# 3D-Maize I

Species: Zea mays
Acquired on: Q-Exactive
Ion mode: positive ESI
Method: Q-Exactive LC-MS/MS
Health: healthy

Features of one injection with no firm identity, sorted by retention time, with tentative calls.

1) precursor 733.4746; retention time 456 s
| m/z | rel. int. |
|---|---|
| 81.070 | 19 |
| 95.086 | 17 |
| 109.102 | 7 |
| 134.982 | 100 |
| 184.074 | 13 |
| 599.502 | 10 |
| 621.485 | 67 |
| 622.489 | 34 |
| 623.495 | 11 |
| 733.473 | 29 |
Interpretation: [M+Na]+ of C40H71O8P; a weak lead is CCCCCC=CCC=CCCCCCCCC(=O)OCC(COP(=O)(O)OC)OC(=O)CCCCCCCC=CCC=CCCCCC or something close to it. This scan alone may not settle the call.
Candidates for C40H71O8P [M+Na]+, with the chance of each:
- 0.51 CCCCCC=CCC=CCCCCCCCC(=O)OCC(COP(=O)(O)OC)OC(=O)CCCCCCCC=CCC=CCCCCC
- 0.03 CCC=CCC=CCC=CCCCCCCCCCC(=O)OC(COC(=O)CCCCCCCC=CCCCCCC)COP(=O)(O)OC
- 0.46 not listed
Peak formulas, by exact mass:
- 733.473 = C40H71NaO8P+ (precursor)
- 599.502 = C37H68NaO4+
- 184.074 = C9H12O4+•
- 134.982 = CH5NaO4P+
- 109.102 = C8H13+
- 95.086 = C7H11+
- 81.070 = C6H9+

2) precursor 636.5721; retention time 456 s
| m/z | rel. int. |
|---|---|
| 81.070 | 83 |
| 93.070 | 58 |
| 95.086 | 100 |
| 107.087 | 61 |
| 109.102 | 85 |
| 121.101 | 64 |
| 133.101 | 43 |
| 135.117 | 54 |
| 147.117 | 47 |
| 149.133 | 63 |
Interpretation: Likely formula C43H70O2 ([M+NH4]+, ion C43H74NO2+).
Peak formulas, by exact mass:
- 149.133 = C11H17+
- 147.117 = C11H15+
- 135.117 = C10H15+
- 133.101 = C10H13+
- 121.101 = C9H13+
- 109.102 = C8H13+
- 95.086 = C7H11+
- 93.070 = C7H9+
- 81.070 = C6H9+

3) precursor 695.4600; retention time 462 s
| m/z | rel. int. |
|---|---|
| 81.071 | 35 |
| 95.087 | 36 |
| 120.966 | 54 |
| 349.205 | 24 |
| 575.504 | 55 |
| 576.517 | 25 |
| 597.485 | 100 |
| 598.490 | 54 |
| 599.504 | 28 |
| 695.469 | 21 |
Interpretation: Likely formula C37H69O8P ([M+Na]+, ion C37H69NaO8P+). Class: Glycerophospholipids.
Peak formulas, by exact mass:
- 695.469 = C37H69NaO8P+ (precursor)
- 599.504 = C37H68NaO4+ loss of HO4P
- 597.485 = C37H66NaO4+ loss of H3PO4
- 575.504 = C35H68NaO4+
- 81.071 = C6H9+

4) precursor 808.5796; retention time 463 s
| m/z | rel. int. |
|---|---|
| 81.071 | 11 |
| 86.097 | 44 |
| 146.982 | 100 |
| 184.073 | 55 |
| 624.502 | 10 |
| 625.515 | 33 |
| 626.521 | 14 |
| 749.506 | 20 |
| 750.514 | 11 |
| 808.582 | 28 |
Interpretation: Ion formula probably C44H84NNaO8P+. Class: Glycerophospholipids.
Peak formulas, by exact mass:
- 808.582 = C44H84NNaO8P+ (precursor)
- 146.982 = C2H5NaO4P+
- 86.097 = C5H12N+
- 81.071 = C6H9+

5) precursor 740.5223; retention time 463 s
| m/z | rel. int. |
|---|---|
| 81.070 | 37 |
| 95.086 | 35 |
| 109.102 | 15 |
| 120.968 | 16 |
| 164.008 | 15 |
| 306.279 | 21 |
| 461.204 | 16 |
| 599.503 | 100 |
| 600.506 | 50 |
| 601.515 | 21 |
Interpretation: Ion formula C41H75NO8P+; adduct and structure open. Class: Glycerophospholipids.
Peak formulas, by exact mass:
- 306.279 = C20H36NO+
- 109.102 = C8H13+
- 95.086 = C7H11+
- 81.070 = C6H9+

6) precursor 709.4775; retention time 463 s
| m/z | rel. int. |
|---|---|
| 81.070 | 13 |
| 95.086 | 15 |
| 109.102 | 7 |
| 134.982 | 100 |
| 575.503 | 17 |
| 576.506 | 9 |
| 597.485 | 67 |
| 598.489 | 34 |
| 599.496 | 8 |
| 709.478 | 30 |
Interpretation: [M+Na]+ of C38H71O8P; a weak lead is CCCCCC=CCC=CCCCCCCCCCC(=O)OC(COC(=O)CCCCCCCCCCCCC)COP(=O)(O)OC or something close to it.
Candidates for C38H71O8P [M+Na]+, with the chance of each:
- 0.21 CCCCCC=CCC=CCCCCCCCC(=O)OC(COC(=O)CCCCCCCCCCCCCCC)COP(=O)(O)OC
- 0.04 CCCC=CCC=CCCCCCCCC(=O)OC(COC(=O)CCCCCCCCCCCCCCCCC)COP(=O)(O)OC
- 0.03 CCCCCC=CCC=CCCCCCCCCCC(=O)OC(COC(=O)CCCCCCCCCCCCC)COP(=O)(O)OC
- 0.03 CCCCCCC=CCC=CCCCCCCCC(=O)OC(COC(=O)CCCCCCCCCCCCCC)COP(=O)(O)OC
- 0.69 not listed
Peak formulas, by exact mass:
- 709.478 = C38H71NaO8P+ (precursor)
- 134.982 = CH5NaO4P+
- 109.102 = C8H13+
- 95.086 = C7H11+
- 81.070 = C6H9+

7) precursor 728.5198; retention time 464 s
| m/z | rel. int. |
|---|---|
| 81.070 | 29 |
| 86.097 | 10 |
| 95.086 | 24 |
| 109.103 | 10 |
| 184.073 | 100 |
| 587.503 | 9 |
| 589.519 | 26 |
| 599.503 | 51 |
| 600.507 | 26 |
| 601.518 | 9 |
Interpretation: Ion formula probably C40H75NO8P+.
Peak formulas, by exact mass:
- 184.073 = C5H15NO4P+
- 95.086 = C7H11+
- 86.097 = C5H12N+
- 81.070 = C6H9+

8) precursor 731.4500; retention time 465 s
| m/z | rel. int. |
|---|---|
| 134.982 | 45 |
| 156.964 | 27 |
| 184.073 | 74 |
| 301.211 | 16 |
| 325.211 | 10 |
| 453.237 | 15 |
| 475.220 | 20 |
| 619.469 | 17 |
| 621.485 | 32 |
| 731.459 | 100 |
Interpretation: No formula scored well. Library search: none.

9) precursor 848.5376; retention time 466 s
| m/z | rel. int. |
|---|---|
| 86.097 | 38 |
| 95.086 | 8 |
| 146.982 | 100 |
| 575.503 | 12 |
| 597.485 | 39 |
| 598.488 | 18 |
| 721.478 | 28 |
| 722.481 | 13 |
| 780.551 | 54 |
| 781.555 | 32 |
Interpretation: Ion formula probably C45H80NNaO10P+. This ion alone may not settle the call.
Peak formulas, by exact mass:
- 146.982 = C2H5NaO4P+
- 95.086 = C7H11+
- 86.097 = C5H12N+

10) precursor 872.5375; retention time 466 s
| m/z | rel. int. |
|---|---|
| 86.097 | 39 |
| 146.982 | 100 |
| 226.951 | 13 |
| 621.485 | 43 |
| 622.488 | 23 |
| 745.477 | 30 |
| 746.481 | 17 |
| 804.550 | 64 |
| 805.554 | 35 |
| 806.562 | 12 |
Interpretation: Fragments with one fitting formula: 86.097 C5H12N+. No formula scored well. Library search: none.

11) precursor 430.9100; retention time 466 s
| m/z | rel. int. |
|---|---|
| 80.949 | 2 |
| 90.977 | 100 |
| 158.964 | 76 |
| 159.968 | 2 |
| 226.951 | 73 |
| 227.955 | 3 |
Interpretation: Reads as inorganic or metal-containing ion.

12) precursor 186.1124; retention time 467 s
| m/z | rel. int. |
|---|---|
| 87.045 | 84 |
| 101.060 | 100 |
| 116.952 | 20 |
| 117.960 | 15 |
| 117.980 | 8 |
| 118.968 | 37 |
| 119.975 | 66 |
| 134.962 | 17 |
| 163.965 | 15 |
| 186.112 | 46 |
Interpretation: Ion formula C9H16NO3+; adduct and structure open. This scan alone may not settle the call.
Peak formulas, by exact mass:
- 186.112 = C9H16NO3+ (precursor)
- 101.060 = C5H9O2+ loss of C4H7NO
- 87.045 = C4H7O2+ loss of C5H9NO

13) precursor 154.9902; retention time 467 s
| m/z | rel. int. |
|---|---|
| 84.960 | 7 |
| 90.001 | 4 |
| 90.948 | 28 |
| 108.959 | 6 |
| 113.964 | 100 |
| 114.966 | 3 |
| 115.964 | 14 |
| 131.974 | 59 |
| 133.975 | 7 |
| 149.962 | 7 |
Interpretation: Reads as inorganic or metal-containing ion.

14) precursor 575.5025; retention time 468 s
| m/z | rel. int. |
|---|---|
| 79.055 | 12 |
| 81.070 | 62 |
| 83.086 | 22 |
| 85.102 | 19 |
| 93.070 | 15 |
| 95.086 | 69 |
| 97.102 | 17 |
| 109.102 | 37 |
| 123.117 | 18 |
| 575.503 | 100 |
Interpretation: Candidate ion formulas, none certain: C37H67O4+ 0.56. Top candidate: [M+H]+ of C37H66O4. Assuming C37H67O4+: assigned ions: 123.117 C9H15+, 109.102 C8H13+, 97.102 C7H13+, 95.086 C7H11+, 93.070 C7H9+, 85.102 C6H13+, 83.086 C6H11+, 81.070 C6H9+, 79.055 C6H7+. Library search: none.

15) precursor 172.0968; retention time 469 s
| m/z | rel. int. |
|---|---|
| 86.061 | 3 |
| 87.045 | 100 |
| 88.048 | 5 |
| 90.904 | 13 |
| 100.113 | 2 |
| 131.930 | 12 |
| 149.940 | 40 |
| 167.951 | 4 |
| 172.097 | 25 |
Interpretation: Ion formula probably C8H14NO3+.
Peak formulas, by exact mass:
- 172.097 = C8H14NO3+ (precursor)
- 87.045 = C4H7O2+ loss of C4H7NO
